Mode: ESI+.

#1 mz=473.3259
95.0866:252 109.1016:418[C8H13+] 111.1181:348 123.1182:184 133.1010:148 135.1165:233[C10H15+] 137.1332:486[C10H17+] 147.1150:212 149.1339:307 159.1174:143[C12H15+] 161.0959:412[C11H13O+] 175.1486:163[C13H19+] 177.1638:183[C13H21+] 189.0902:999[C12H13O2+] 190.0919:160 191.1030:153 191.1800:152[C14H23+] 201.1623:144 203.1073:445[C13H15O2+] 203.1419:232[C14H19O+] 203.1813:160 205.1953:524[C15H25+] 206.1972:138 231.1365:190 299.2001:223[C20H27O2+] 345.2037:618 427.3219:150[C28H43O3+] 455.3163:419[C29H43O4+]
Annotation: Best ion formula, uncertain: C29H45O5+. (p = 0.65). Retention time: 6.7 min.

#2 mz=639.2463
465.1909:175 466.1969:65 475.2130:59 479.2052:78 480.2118:172[C26H30N3O6+] 506.1967:97[C32H28NO5+] 507.2385:122 508.2452:120[C33H34NO4+] 517.2225:429 518.2281:137 533.2153:59 535.2332:413 536.2397:227 537.2178:61 547.2332:64 551.2280:133[C32H31N4O5+] 552.2355:668 553.2389:232 561.2131:197[C33H29N4O5+] 562.2111:99[C34H30N2O6+•] 579.2230:549[C33H31N4O6+] 580.2280:277 593.2381:121[C34H33N4O6+] 595.2548:154[C34H35N4O6+] 607.2476:107 621.2339:313[C35H33N4O7+] 622.2355:157 639.2443:999[C35H35N4O8+ precursor]
Annotation: Ion C35H35N4O8+, likely [M+H]+ of C35H34N4O8; structure open. (p = 0.96). Retention time: 6.7 min.

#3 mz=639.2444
465.1896:214 466.1955:107[C25H28N3O6+] 479.2048:175[C28H31O7+] 480.2160:150[C31H30NO4+] 489.2195:67 506.1931:194 507.2386:154 508.2430:110 517.2238:420 518.2255:201 535.2302:426 536.2305:163[C33H32N2O5+•] 537.2089:117[C28H31N3O8+•] 551.2282:167[C32H31N4O5+] 552.2354:999 553.2422:254[C32H33N4O5+] 554.2424:63 561.2145:192[C33H29N4O5+] 562.2206:105 579.2205:556[C33H31N4O6+] 580.2280:404 581.2347:98 593.2376:79[C34H33N4O6+] 595.2454:100 596.2620:85 621.2339:333[C35H33N4O7+] 622.2393:173[C35H34N4O7+•] 639.2449:977[C35H35N4O8+ precursor]
Annotation: Ion C35H35N4O8+, likely [M+H]+ of C35H34N4O8; structure open. (p = 0.96). Retention time: 6.8 min.

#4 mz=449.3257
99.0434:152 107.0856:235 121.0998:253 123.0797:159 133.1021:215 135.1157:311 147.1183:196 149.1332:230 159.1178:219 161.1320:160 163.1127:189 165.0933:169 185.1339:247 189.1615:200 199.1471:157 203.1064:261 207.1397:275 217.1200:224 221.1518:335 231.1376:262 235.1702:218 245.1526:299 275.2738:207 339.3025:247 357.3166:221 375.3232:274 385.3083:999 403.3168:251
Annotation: Best ion formula, uncertain: C27H45O5+. This scan alone may not settle the call. Retention time: 6.8 min.

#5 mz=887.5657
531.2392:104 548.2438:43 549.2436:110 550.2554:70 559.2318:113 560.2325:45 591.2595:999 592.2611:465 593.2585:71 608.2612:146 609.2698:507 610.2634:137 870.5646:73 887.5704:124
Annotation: Best ion formula, uncertain: C52H80NaO10+. Another ion of the same compound would help confirm this. Retention time: 6.8 min.

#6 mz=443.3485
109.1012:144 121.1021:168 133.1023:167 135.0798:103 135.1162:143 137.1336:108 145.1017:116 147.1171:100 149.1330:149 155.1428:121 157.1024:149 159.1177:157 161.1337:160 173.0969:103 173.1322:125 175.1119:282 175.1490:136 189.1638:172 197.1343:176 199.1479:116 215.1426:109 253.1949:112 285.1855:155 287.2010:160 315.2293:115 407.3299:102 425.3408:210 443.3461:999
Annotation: Fragments with one fitting formula: 173.1322 C13H17+, 149.1330 C11H17+, 147.1171 C11H15+, 145.1017 C11H13+, 135.1162 C10H15+, 109.1012 C8H13+. Retention time: 6.8 min.

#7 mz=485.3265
121.1018:96 123.1166:63[C9H15+] 137.1330:68[C10H17+] 147.1157:75[C11H15+] 165.1287:152 173.1331:67[C13H17+] 175.1135:89 189.1275:65[C13H17O+] 193.1236:502 194.1249:69 205.1204:84 269.1915:66 299.2372:77[C21H31O+] 301.1823:105 319.1129:111 351.3043:76[C26H39+] 367.3016:73 369.3145:516[C26H41O+] 370.3181:92 383.3301:86[C27H43O+] 411.3248:444[C28H43O2+] 412.3264:141 439.3196:999[C29H43O3+] 440.3250:305 441.3284:75 467.3152:103[C30H43O4+] 469.3286:167 485.3246:603[C30H45O5+ precursor]
Annotation: Ion C30H45O5+, likely [M+H]+ of C30H44O5; structure open. (p = 0.88). Retention time: 6.9 min.
Structure candidates for C30H44O5 [M+H]+, most likely first: CC1(C(=O)O)CCC2(C)CCC3(C)C(=CC(=O)C4C5(C)CCCC(C)(C(=O)O)C5CCC43C)C2C1: 0.10; C=C(C)C1CCC2(C(=O)O)CCC3(C)C(CCC4C5(C)CC(=O)OC(=O)C(C)(C)C5CCC43C)C12: 0.06; something else: 0.84

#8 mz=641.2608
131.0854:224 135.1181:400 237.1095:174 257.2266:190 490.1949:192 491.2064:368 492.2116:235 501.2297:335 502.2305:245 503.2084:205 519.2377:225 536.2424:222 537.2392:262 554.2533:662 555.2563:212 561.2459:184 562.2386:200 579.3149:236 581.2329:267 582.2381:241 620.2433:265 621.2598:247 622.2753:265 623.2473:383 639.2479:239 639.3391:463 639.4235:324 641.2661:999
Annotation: Fragments with one fitting formula: 131.0854 C10H11+. Retention time: 6.9 min.

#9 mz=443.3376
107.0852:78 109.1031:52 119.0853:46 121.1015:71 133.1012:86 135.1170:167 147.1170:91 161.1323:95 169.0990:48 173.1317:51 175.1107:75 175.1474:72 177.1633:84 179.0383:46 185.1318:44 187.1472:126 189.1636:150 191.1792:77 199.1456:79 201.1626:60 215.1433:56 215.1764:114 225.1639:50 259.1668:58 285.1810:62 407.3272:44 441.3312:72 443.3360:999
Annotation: Fragments with one fitting formula: 173.1317 C13H17+, 161.1323 C12H17+, 147.1170 C11H15+, 135.1170 C10H15+, 119.0853 C9H11+, 107.0852 C8H11+. Tentative formulas, best first: C25H47O6+ (72% of fragment height). Retention time: 6.9 min.

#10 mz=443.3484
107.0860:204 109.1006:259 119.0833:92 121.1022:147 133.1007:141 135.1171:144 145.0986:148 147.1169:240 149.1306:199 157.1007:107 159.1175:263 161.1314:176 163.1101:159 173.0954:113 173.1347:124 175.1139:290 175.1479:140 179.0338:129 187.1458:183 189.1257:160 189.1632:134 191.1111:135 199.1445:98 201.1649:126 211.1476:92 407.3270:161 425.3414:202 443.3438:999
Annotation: Neutral losses: 2 H2O to 407.3270. Fragments with one fitting formula: 159.1175 C12H15+, 157.1007 C12H13+, 147.1169 C11H15+, 135.1171 C10H15+, 109.1006 C8H13+, 107.0860 C8H11+. Retention time: 7.0 min.

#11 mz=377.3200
107.0870:108 142.0776:105[C11H10+•] 149.1329:123[C11H17+] 157.1014:999[C12H13+] 158.1061:117 159.1170:580[C12H15+] 160.1197:56 171.1169:84[C13H15+] 183.1166:84[C14H15+] 185.1322:41[C14H17+] 197.1322:69[C15H17+] 211.1478:72[C16H19+] 237.1601:46 251.1773:78 252.1877:51 253.1933:51 377.3191:565[C28H41+ precursor]
Annotation: Best ion formula, uncertain: C28H41+. (p = 0.75). Retention time: 7.2 min.

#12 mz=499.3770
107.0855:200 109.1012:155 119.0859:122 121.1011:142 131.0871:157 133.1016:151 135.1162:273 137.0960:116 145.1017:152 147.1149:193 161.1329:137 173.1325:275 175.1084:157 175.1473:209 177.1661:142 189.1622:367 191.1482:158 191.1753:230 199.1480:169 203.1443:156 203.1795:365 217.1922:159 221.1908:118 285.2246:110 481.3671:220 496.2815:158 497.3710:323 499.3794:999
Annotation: Composition C32H51O4+; not identified further. Retention time: 7.2 min.

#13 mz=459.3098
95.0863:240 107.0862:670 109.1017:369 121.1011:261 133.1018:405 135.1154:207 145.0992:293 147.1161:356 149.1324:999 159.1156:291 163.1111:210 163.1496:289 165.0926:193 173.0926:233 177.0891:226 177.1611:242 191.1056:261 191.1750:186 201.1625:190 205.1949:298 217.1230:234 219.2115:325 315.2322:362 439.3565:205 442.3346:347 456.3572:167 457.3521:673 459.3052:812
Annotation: Fragments with one fitting formula: 149.1324 C11H17+, 147.1161 C11H15+, 109.1017 C8H13+, 107.0862 C8H11+, 95.0863 C7H11+. Retention time: 7.3 min.

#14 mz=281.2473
95.0852:690[C7H11+] 97.0650:177[C6H9O+] 97.1014:315[C7H13+] 105.0710:652 107.0850:582[C8H11+] 109.1008:999[C8H13+] 111.0820:151 111.1172:192[C8H15+] 119.0849:789[C9H11+] 120.0903:180 121.1006:416 123.1169:488[C9H15+] 133.1006:972 135.1172:329[C10H15+] 137.0945:249 137.1337:146 147.1163:904[C11H15+] 149.1318:370[C11H17+] 151.1112:309[C10H15O+] 161.1325:649 163.1481:258[C12H19+] 165.1253:146 167.1461:165 175.1481:415 176.1515:155 189.1629:275 219.2095:279[C16H27+] 245.2258:615[C18H29+]
Annotation: Composition C18H33O2+; not identified further. This scan alone may not settle the call. (p = 0.98). Retention time: 7.4 min.

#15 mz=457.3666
107.0853:148[C8H11+] 121.1019:132 123.1167:124[C9H15+] 135.1170:176[C10H15+] 137.1322:99[C10H17+] 145.1006:104[C11H13+] 147.1157:82[C11H15+] 149.1316:137[C11H17+] 159.1144:136 161.1326:149[C12H17+] 165.0915:124[C10H13O2+] 173.1323:92[C13H17+] 175.1476:245[C13H19+] 177.1624:129 187.1476:229[C14H19+] 189.1262:85 189.1620:154 191.1783:205[C14H23+] 193.1589:112[C13H21O+] 203.1430:105[C14H19O+] 205.1970:94 215.1431:174[C15H19O+] 219.1735:103[C15H23O+] 421.3457:999[C30H45O+] 422.3517:303 439.3580:352[C30H47O2+] 440.3605:127 455.3509:458
Annotation: Composition C30H49O3+; not identified further. This scan alone may not settle the call. (p = 0.97). Retention time: 7.4 min.

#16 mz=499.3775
109.1005:56[C8H13+] 119.0848:56[C9H11+] 121.1004:82 133.1006:88 135.1183:100 149.0959:62[C10H13O+] 165.0887:205 173.1328:51[C13H17+] 175.1469:72 177.1640:56[C13H21+] 181.1186:61 187.1479:76[C14H19+] 189.1641:142[C14H21+] 201.1638:63[C15H21+] 203.1783:57[C15H23+] 215.1415:66 231.1745:114[C16H23O+] 233.1533:82[C15H21O2+] 234.1604:52[C15H22O2+•] 235.1673:56 241.1956:56[C18H25+] 253.1757:58 277.1799:104[C17H25O3+] 285.2169:62 303.2337:52 421.3525:54 439.3557:58[C30H47O2+] 499.3773:999[C32H51O4+ precursor]
Annotation: Best ion formula, uncertain: C32H51O4+. (p = 0.79). Retention time: 7.5 min.

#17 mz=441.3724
95.0858:267[C7H11+] 107.0860:163[C8H11+] 109.1020:344[C8H13+] 121.1016:189 123.1184:190 133.1013:475 135.1174:313[C10H15+] 137.1326:999[C10H17+] 145.1011:170[C11H13+] 147.1157:242 149.1327:249[C11H17+] 159.1185:164 161.1326:243[C12H17+] 163.1467:202 173.1313:222[C13H17+] 175.1486:380[C13H19+] 177.1625:148 187.1471:160[C14H19+] 189.1616:266 191.1808:240 201.1636:407[C15H21+] 203.1793:253[C15H23+] 205.1972:129 215.1778:170 217.1932:173 229.1973:145 423.3605:132[C30H47O+] 441.3692:357[C30H49O2+ precursor]
Annotation: Ion C30H49O2+, likely [M+H]+ of C30H48O2; structure open. (p = 0.88). Retention time: 7.5 min.
Structure candidates for C30H48O2 [M+H]+, most likely first: Soyaspongenol C, CC1(C)C=CC2(C)CCC3(C)C(=CCC4C5(C)CCC(O)C(C)(CO)C5CCC43C)C2C1: 0.24; Betulinaldehyde, C=C(C)C1CCC2(C=O)CCC3(C)C(CCC4C5(C)CCC(O)C(C)(C)C5CCC43C)C12: 0.08; 22-Hydoxy-2-hopen-1-one, CC(C)(O)C1CCC2(C)C1CCC1(C)C2CCC2C3(C)C(=O)C=CC(C)(C)C3CCC21C: 0.08; something else: 0.60

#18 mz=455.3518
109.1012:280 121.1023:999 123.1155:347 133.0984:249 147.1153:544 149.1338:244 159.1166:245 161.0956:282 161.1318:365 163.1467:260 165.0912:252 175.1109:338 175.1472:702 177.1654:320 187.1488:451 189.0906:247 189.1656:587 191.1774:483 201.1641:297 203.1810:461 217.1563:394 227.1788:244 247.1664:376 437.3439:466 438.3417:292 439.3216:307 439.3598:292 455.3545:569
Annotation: Fragments with one fitting formula: 161.1318 C12H17+, 159.1166 C12H15+, 109.1012 C8H13+. Retention time: 7.5 min.

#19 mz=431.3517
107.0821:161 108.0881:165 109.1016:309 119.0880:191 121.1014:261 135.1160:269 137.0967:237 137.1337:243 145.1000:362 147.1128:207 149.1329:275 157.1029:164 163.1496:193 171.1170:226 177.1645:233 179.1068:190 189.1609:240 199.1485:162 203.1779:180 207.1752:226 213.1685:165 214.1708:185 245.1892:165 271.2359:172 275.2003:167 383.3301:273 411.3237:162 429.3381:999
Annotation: Composition C28H47O3+; not identified further. Retention time: 7.5 min.

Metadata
Sample origin: Atta texana
Instrument: maXis
Sample: extract: dichloromethane-methanol (2:1); setting: fungus garden layer D; material: fungus garden; method: C18 reversed phase LC, maXis Q-TOF, ESI positive
Data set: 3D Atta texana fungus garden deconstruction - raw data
